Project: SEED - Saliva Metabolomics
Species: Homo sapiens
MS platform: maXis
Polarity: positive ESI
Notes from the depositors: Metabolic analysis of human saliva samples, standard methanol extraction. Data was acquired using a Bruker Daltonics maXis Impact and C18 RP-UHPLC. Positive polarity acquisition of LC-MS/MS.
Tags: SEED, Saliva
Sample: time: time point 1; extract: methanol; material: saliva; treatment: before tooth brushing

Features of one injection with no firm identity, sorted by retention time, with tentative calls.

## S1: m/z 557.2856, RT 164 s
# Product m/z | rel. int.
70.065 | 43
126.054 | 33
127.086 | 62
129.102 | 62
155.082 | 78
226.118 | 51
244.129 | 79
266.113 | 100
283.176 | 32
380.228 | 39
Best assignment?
Low-mass fragments fit 70.065 C4H8N+. Often a marker: 70.065 (proline immonium); isomers are possible.

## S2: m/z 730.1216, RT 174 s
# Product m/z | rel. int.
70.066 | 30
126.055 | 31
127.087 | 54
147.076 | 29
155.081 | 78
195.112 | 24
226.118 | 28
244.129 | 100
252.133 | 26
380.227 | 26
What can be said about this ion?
Low-mass fragments fit 70.066 C4H8N+. Often a marker: 70.066 (proline immonium); isomers are possible.

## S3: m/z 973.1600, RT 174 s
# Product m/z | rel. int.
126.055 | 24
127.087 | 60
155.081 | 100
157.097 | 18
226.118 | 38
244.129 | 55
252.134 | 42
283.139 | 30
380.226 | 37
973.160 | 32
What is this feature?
Unknown.

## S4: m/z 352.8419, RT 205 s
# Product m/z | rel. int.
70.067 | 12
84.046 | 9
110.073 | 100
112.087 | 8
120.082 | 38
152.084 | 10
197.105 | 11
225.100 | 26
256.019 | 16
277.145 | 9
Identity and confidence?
Low-mass fragments fit 120.082 C8H10N+, 84.046 C4H6NO+, 70.067 C4H8N+. Often a marker: 120.082 (phenylalanine immonium); isomers are possible.

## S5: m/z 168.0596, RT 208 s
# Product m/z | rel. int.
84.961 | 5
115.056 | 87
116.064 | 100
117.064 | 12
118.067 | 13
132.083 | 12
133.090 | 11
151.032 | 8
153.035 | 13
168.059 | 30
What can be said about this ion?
Ion C9H11ClN+, likely [M+H]+ of C9H10ClN; structure open.

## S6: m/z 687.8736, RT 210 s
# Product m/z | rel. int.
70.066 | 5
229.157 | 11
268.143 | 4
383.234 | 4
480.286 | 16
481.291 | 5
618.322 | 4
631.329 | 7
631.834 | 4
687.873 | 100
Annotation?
Low-mass fragments fit 70.066 C4H8N+. Often a marker: 70.066 (proline immonium); isomers are possible.

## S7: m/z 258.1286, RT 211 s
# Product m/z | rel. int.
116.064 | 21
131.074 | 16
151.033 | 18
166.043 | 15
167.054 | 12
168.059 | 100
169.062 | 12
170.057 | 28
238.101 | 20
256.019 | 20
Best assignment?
Ion C13H21ClNO2+, likely [M+H]+ of C13H20ClNO2; structure open.
Peaks: 168.059: C9H11ClN+
Candidates for C13H20ClNO2 [M+H]+, with the chance of each: CC(NC(C)(C)CO)C(O)c1cccc(Cl)c1: 0.39; other: 0.61

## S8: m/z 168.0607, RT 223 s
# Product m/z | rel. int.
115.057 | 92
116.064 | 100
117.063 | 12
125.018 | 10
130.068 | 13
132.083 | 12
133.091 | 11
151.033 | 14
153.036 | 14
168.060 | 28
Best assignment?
Precursor loses NH3 to 151.033, HCl to 132.083.

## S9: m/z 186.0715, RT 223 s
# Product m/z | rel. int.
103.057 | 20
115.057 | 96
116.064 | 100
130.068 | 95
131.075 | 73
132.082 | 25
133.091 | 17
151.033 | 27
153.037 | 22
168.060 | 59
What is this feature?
Precursor loses H2O to 168.060, H2O + NH3 to 151.033.

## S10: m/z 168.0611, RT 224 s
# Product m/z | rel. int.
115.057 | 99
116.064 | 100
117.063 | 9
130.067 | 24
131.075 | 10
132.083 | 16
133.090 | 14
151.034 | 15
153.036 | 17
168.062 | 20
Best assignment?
Precursor loses NH3 to 151.034. Low-mass fragments fit 132.083 C9H10N+.

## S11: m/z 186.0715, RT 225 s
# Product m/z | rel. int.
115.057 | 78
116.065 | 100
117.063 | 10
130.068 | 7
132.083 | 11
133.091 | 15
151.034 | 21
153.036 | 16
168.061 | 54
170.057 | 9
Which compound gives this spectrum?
Precursor loses H2O to 168.061, H2O + NH3 to 151.034.

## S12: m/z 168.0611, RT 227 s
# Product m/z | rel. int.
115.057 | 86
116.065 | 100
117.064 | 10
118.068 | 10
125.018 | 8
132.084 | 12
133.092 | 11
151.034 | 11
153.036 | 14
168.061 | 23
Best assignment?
Precursor loses NH3 to 151.034, HCl to 132.084.

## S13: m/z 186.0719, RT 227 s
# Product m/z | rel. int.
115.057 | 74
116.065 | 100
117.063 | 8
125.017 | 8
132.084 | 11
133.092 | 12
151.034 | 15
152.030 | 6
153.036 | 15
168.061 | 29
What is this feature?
Precursor loses H2O to 168.061, H2O + NH3 to 151.034.

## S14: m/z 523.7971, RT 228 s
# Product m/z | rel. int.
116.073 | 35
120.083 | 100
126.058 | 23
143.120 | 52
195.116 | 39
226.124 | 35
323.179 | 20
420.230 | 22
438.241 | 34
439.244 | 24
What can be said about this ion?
Low-mass fragments fit 143.120 C7H15N2O+.

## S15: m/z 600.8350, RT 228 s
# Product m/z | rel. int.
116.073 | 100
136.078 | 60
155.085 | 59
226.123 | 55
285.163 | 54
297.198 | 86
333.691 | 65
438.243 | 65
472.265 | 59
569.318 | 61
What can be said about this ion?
Not annotated.

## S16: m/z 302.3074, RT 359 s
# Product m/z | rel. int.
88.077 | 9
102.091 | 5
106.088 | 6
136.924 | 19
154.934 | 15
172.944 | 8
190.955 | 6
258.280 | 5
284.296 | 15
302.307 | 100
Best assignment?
The ion is C18H40NO2+. A better scan would help confirm this.

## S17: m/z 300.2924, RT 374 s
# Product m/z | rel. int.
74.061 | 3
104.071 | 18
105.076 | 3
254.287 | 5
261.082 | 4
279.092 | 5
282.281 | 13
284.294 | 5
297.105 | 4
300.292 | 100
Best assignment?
Ion C18H38NO2+, likely [M+H]+ of C18H37NO2; structure open.
Peaks: 300.292: precursor; 282.281: C18H36NO+; 254.287: C17H36N+; 104.071: C4H10NO2+; 74.061: C3H8NO+

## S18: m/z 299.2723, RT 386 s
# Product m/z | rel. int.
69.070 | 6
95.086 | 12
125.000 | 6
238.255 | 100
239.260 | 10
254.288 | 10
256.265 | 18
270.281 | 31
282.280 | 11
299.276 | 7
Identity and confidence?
Precursor loses HNCO to 256.265. Low-mass fragments fit 95.086 C7H11+, 69.070 C5H9+.

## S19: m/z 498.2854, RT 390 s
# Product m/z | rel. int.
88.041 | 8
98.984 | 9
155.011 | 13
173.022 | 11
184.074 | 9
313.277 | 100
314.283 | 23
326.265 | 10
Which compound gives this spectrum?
Likely the lipid LPS 16:0 (C22H44NO9P, [M+H]+).
Peaks: 313.277: C19H37O3+; 184.074: C5H15NO4P+; 173.022: C3H10O6P+; 155.011: C3H8O5P+; 98.984: H4O4P+

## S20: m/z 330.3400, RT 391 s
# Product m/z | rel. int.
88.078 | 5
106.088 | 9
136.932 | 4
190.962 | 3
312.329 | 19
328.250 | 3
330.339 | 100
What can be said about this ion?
The ion is C20H44NO2+. A better scan would help confirm this.
Peaks: 330.339: precursor; 312.329: C20H42NO+; 106.088: C4H12NO2+
Candidates, with the chance of each: 2-[hexadecyl(2-hydroxyethyl)amino]ethanol, CCCCCCCCCCCCCCCCN(CCO)CCO as [M+H]+: 0.39; eicosanoate, CCCCCCCCCCCCCCCCCCCC(=O)O as [M+NH4]+: 0.03; other: 0.58

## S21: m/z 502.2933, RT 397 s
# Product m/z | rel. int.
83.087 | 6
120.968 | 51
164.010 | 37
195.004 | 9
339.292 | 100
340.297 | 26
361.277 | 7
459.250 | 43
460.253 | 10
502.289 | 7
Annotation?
Ion C23H46NNaO7P+, likely [M+Na]+ of C23H46NO7P; structure open. Likely class: Glycerophospholipids.
Peaks: 502.289: precursor; 459.250: C21H41NaO7P+; 195.004: C3H9NaO6P+; 164.010: C2H8NNaO4P+; 120.968: C2H2O4P+; 83.087: C6H11+

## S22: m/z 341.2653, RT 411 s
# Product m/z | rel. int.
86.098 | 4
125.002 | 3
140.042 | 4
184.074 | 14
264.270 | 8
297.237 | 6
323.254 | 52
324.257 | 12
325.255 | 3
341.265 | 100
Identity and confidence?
Tentative composition C19H37N2OS+.
Peaks: 341.265: precursor; 323.254: C19H35N2S+; 297.237: C17H33N2S+; 264.270: C18H34N+; 86.098: C5H12N+

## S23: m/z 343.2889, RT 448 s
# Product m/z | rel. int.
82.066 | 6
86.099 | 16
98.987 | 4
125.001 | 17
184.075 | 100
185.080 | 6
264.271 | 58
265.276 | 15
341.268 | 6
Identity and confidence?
Formula candidates: C21H35N4+, score 0.28. Low-mass fragments fit 82.066 C5H8N+.

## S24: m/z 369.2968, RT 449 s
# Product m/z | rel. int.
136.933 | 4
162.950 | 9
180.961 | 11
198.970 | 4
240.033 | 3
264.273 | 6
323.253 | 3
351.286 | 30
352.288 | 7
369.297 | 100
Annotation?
Precursor loses H2O to 351.286.

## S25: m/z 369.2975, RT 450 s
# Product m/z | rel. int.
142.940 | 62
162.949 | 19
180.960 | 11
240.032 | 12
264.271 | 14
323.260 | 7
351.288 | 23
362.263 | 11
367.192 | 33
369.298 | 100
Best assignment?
Precursor loses H2O to 351.288.

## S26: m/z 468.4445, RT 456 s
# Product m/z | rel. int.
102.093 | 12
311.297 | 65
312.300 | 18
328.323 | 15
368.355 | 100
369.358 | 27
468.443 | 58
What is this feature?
[M+H]+ of C29H57NO3; a weak lead is CCCCCCCCCCCCCCCCCC(=O)OCCN1C(C)(C)CC(O)CC1(C)C or something close to it.
Peaks: 468.443: precursor; 368.355: C23H46NO2+; 328.323: C20H42NO2+; 311.297: C20H39O2+; 102.093: C5H12NO+
Candidates for C29H57NO3 [M+H]+, with the chance of each: CCCCCCCCCCCCCCCCCC(=O)OCCN1C(C)(C)CC(O)CC1(C)C: 0.63; other: 0.37

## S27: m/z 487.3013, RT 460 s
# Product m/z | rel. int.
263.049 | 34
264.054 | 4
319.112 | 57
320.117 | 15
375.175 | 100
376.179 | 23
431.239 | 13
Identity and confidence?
Tentatively CC(C)(C)c1cc2c(c(C(C)(C)C)c1)OP(=O)(O)Oc1c(cc(C(C)(C)C)cc1C(C)(C)C)C2 (C29H43O4P, [M+H]+).
Peaks: 431.239: C25H36O4P+; 375.175: C21H28O4P+; 319.112: C17H20O4P+
Candidates for C29H43O4P [M+H]+, with the chance of each: CC(C)(C)c1cc2c(c(C(C)(C)C)c1)OP(=O)(O)Oc1c(cc(C(C)(C)C)cc1C(C)(C)C)C2: 0.53; CC(C)(C)c1ccc2c(C(C)(C)C)c1Cc1c(C(C)(C)C)ccc(c1C(C)(C)C)OP(=O)(O)O2: 0.04; COP1(=O)Oc2c(cc(C(C)(C)C)cc2C(C)(C)C)-c2cc(C(C)(C)C)cc(C(C)(C)C)c2O1: 0.04; CC(C)(C)c1cc2c(c(C(C)(C)C)c1)Cc1c(cc(C(C)(C)C)cc1C(C)(C)C)OP(=O)(O)O2: 0.04; other: 0.35

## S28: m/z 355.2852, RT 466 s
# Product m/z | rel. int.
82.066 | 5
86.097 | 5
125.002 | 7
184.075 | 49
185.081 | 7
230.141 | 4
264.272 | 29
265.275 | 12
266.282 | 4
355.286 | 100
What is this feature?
Low-mass fragments fit 86.097 C5H12N+, 82.066 C5H8N+.

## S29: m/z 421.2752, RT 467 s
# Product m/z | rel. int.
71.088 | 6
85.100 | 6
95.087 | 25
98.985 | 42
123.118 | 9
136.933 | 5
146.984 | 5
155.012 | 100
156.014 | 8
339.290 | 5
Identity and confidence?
Ion C21H42O6P+, likely [M+H]+ of C21H41O6P; structure open.
Peaks: 339.290: C21H39O3+; 155.012: C3H8O5P+; 146.984: C4H4O4P+; 123.118: C9H15+; 98.985: H4O4P+; 95.087: C7H11+

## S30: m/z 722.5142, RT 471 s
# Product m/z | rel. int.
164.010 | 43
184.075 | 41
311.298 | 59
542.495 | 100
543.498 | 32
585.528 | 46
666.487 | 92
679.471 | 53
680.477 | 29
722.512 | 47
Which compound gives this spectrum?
Tentative composition C39H74NNaO7P+. Likely class: Glycerophospholipids. A better scan would help confirm this.
Peaks: 722.512: precursor; 679.471: C37H69NaO7P+; 585.528: C37H70NaO3+; 311.298: C20H39O2+; 164.010: C2H8NNaO4P+
